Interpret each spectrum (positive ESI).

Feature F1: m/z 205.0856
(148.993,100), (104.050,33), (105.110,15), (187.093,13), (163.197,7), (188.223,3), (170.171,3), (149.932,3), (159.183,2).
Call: Ion formula probably C12H13O3+. This scan alone may not settle the call. Some main peaks are unassigned, so the spectrum may be mixed. tR 9.0 min.

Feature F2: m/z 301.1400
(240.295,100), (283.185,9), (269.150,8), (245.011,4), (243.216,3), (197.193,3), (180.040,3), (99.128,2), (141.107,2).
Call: Ion formula C16H22NaO4+; adduct and structure open. This ion alone may not settle the call. tR 9.2 min.

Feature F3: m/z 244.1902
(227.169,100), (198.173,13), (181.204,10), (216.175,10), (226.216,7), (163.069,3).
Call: Ion formula probably C13H26NO3+. Some main peaks are unassigned, so the spectrum may be mixed. tR 10.3 min.

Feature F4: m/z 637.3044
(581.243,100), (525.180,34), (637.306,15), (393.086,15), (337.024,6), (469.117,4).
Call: Formula candidates: C27H50NaO15+ (100% of fragment height). Losses from the precursor: C4H8 to 581.243. tR 8.7 min.

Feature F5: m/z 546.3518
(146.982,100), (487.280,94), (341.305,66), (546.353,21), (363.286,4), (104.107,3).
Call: Likely the lipid LPC 18:0 (C26H54NO7P, [M+Na]+). tR 8.7 min.
Peaks:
- m/z 546.353 precursor
- m/z 487.280 C23H45NaO7P+
- m/z 341.305 C21H41O3+
- m/z 146.982 C2H5NaO4P+

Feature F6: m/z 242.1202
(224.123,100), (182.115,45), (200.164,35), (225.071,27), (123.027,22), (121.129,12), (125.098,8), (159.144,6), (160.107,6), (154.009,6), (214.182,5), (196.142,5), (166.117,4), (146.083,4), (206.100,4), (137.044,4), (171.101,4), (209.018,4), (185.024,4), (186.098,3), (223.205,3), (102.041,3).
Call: Ion formula probably C12H20NO2S+. This scan alone may not settle the call. Some main peaks are unassigned, so the spectrum may be mixed. tR 9.5 min.

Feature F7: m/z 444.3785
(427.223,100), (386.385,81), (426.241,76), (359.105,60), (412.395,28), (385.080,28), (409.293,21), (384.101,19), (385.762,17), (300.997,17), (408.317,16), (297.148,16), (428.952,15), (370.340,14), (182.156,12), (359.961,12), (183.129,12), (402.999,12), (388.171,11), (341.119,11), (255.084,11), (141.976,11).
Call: Likely siloxane background ion. This scan alone may not settle the call. tR 9.9 min.

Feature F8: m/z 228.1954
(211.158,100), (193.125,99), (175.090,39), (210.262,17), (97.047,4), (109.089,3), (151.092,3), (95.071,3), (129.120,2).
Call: Ion formula probably C13H26NO2+. This scan alone may not settle the call. Some main peaks are unassigned, so the spectrum may be mixed. tR 10.3 min.

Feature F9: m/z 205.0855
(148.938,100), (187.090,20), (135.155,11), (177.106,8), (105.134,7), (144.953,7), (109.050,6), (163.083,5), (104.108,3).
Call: Ion formula probably C12H13O3+. This scan alone may not settle the call. Some main peaks are unassigned, so the spectrum may be mixed. tR 9.7 min.

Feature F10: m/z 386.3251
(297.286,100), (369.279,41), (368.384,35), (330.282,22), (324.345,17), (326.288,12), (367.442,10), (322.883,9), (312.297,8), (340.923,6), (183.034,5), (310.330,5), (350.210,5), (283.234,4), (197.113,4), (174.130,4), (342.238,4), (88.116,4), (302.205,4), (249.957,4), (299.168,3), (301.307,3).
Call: Ion formula probably C22H44NO4+. This scan alone may not settle the call. tR 9.8 min.

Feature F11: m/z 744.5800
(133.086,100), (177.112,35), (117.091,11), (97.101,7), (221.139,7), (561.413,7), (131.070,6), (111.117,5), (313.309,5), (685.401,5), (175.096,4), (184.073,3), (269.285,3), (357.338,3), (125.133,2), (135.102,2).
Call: Tentatively CCCCCCCCCCCCCCCCOCCOCCOCCOCCOCCOCCOCCOCCOCCOCCOCCO or a related isomer (C38H78O12, [M+NH4]+). Class: Organooxygen compounds. tR 9.9 min.
Peaks:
- m/z 313.309 C20H41O2+
- m/z 221.139 C10H21O5+
- m/z 177.112 C8H17O4+
- m/z 133.086 C6H13O3+
- m/z 131.070 C6H11O3+
- m/z 117.091 C6H13O2+
- m/z 111.117 C8H15+
- m/z 97.101 C7H13+
Ranked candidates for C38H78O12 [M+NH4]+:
- CCCCCCCCCCCCCCCCOCCOCCOCCOCCOCCOCCOCCOCCOCCOCCOCCO: 62%
- not listed: 38%

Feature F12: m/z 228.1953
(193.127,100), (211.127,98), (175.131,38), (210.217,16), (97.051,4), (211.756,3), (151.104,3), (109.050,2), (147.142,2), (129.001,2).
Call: Ion formula probably C13H26NO2+. This scan alone may not settle the call. Some main peaks are unassigned, so the spectrum may be mixed. tR 9.7 min.

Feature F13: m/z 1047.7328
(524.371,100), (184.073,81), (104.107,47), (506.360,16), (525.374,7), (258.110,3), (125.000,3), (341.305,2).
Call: Ion formula C52H109N2O14P2+; adduct and structure open. Class: Glycerophospholipids. tR 9.1 min.
Peaks:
- m/z 506.360 C26H53NO6P+
- m/z 184.073 C5H15NO4P+
- m/z 104.107 C5H14NO+

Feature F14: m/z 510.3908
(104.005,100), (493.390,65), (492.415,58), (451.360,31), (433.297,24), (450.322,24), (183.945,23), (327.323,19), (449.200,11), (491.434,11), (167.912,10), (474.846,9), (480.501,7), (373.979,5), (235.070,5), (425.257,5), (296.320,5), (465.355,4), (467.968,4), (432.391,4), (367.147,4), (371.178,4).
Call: Ion formula probably C26H57NO6P+. This scan alone may not settle the call. Some main peaks are unassigned, so the spectrum may be mixed. tR 10.1 min.

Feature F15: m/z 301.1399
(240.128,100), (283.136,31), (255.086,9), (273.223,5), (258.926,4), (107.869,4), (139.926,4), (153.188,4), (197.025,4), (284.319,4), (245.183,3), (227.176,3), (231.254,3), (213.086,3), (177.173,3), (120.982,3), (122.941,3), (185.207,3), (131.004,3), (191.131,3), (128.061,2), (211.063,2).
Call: Ion formula C16H22NaO4+; adduct and structure open. This ion alone may not settle the call. tR 9.9 min.

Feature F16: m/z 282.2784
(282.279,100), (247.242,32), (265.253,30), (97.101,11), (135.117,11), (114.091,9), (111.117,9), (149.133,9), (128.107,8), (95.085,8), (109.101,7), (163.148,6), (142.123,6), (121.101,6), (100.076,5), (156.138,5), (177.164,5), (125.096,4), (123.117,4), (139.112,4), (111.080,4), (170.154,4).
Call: A weak lead: FA 18:1 amide, C18H35NO, [M+H]+. tR 9.5 min.
Peaks:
- m/z 282.279 precursor
- m/z 265.253 C18H33O+
- m/z 247.242 C18H31+
- m/z 170.154 C10H20NO+
- m/z 156.138 C9H18NO+
- m/z 149.133 C11H17+
- m/z 142.123 C8H16NO+
- m/z 139.112 C9H15O+
- m/z 135.117 C10H15+
- m/z 128.107 C7H14NO+
- m/z 125.096 C8H13O+
- m/z 123.117 C9H15+
- m/z 121.101 C9H13+
- m/z 114.091 C6H12NO+
- m/z 111.117 C8H15+
- m/z 111.080 C7H11O+
- m/z 109.101 C8H13+
- m/z 100.076 C5H10NO+
- m/z 97.101 C7H13+
- m/z 95.085 C7H11+

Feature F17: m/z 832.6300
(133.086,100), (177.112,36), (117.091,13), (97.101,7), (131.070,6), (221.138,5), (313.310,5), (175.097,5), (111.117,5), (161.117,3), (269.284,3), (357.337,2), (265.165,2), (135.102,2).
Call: Tentatively CCCCCCCCCCCCCCCCOCCOCCOCCOCCOCCOCCOCCOCCOCCOCCOCCOCCOCCO or a related isomer (C42H86O14, [M+NH4]+). Class: Organooxygen compounds. tR 9.5 min.
Peaks:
- m/z 313.310 C20H41O2+
- m/z 221.138 C10H21O5+
- m/z 177.112 C8H17O4+
- m/z 175.097 C8H15O4+
- m/z 133.086 C6H13O3+
- m/z 131.070 C6H11O3+
- m/z 117.091 C6H13O2+
- m/z 111.117 C8H15+
- m/z 97.101 C7H13+
Ranked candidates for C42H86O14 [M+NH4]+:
- CCCCCCCCCCCCCCCCOCCOCCOCCOCCOCCOCCOCCOCCOCCOCCOCCOCCOCCO: 56%
- not listed: 44%

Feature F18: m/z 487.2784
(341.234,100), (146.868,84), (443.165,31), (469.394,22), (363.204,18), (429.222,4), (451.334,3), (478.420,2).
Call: Ion formula probably C23H45NaO7P+. This scan alone may not settle the call. tR 9.2 min.

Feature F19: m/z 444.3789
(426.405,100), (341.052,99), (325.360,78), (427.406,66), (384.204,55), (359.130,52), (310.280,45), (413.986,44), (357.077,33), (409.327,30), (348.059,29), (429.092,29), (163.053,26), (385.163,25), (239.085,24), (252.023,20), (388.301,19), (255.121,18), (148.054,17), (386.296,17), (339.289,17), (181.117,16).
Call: Likely siloxane background ion. This scan alone may not settle the call. tR 10.3 min.

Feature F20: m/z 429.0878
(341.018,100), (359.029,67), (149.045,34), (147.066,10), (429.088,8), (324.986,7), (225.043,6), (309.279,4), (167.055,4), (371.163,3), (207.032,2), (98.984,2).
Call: Likely siloxane background ion. tR 9.4 min.

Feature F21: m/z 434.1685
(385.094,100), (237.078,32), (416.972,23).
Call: Ion formula probably C22H26F2N3O2S+. This scan alone may not settle the call. Some main peaks are unassigned, so the spectrum may be mixed. tR 10.0 min.

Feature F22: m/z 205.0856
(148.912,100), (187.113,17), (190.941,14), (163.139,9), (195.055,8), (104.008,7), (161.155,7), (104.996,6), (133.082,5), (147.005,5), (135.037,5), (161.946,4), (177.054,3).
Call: Ion formula probably C12H13O3+. This scan alone may not settle the call. Some main peaks are unassigned, so the spectrum may be mixed. tR 10.1 min.

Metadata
Species: Homo sapiens
Acquired on: LTQ Velos ETD
Method: LC-MS/MS lipidomics positive mode
Clinical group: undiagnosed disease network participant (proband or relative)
Material: blood plasma
Study: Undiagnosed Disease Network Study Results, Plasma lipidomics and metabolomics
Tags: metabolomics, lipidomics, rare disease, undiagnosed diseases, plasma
